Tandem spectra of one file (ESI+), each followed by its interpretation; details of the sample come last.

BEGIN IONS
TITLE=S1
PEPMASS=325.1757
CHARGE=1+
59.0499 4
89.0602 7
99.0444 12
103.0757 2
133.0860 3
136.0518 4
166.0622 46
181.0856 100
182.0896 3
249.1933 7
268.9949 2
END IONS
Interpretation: Ion C16H25N2O5+, likely [M+H]+ of C16H24N2O5; structure open. Confidence 0.84. RT 1.8 min.

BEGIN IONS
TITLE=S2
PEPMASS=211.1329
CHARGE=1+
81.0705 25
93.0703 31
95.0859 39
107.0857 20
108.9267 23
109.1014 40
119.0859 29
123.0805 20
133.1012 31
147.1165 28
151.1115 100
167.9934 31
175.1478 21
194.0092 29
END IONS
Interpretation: Fragments: 151.1115 C10H15O+, 109.1014 C8H13+. Ion C12H19O3+, likely [M+H]+ of C12H18O3; structure open. Confidence 0.85. RT 1.9 min.
Structure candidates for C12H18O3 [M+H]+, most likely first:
- Jasmonic acid, CCC=CCC1C(=O)CCC1CC(=O)O 0.15
- not listed 0.85

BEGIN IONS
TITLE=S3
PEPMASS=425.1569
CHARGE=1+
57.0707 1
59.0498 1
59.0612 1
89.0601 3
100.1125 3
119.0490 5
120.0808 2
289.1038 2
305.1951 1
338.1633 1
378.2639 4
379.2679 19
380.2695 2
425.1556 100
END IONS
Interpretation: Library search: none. Formula: undetermined. Small ions: 120.0808 C8H10N+, 119.0490 C8H7O+, 100.1125 C6H14N+, 89.0601 C4H9O2+, 59.0498 C3H7O+. RT 2.0 min.

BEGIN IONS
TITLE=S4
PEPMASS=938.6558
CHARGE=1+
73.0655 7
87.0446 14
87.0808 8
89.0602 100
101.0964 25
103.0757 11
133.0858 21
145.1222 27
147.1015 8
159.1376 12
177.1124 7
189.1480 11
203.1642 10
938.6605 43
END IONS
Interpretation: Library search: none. Formula: undetermined. Small ions: 133.0858 C6H13O3+, 103.0757 C5H11O2+, 101.0964 C6H13O+, 89.0602 C4H9O2+, 87.0446 C4H7O2+. Often a marker: 133.0858 (polyethylene glycol unit), 89.0602 (polyethylene glycol unit); isomers are possible. RT 2.1 min.

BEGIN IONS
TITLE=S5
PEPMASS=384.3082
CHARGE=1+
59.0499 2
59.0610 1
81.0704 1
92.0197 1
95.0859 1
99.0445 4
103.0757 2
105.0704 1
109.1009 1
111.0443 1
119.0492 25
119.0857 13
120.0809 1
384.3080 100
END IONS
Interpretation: Tentative composition C20H43NNaO4+. This ion alone may not settle the call. RT 2.3 min.

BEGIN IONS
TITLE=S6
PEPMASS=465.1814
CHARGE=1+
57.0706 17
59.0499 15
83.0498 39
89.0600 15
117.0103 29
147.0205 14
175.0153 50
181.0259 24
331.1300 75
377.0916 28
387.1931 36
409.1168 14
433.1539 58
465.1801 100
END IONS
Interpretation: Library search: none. Formula: undetermined. Small ions: 89.0600 C4H9O2+, 83.0498 C5H7O+. Often a marker: 89.0600 (polyethylene glycol unit); isomers are possible. RT 2.3 min.

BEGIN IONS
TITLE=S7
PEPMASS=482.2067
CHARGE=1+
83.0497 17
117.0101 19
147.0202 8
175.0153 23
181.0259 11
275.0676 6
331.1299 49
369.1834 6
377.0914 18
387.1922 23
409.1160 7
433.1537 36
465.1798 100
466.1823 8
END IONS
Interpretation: Tentative composition C20H38NO8P2+. Confidence 0.72. RT 2.3 min.

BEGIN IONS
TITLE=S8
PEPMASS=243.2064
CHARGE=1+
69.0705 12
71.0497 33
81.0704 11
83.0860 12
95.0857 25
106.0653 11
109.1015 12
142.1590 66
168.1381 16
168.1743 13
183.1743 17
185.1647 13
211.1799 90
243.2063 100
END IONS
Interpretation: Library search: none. Formula: undetermined. Neutral losses: CH4O to 211.1799, C2H5NO2 to 168.1743. Small ions: 142.1590 C9H20N+, 109.1015 C8H13+, 95.0857 C7H11+, 83.0860 C6H11+, 71.0497 C4H7O+. RT 2.5 min.

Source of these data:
Source: Homo sapiens
MS platform: Q-Exactive MS
Study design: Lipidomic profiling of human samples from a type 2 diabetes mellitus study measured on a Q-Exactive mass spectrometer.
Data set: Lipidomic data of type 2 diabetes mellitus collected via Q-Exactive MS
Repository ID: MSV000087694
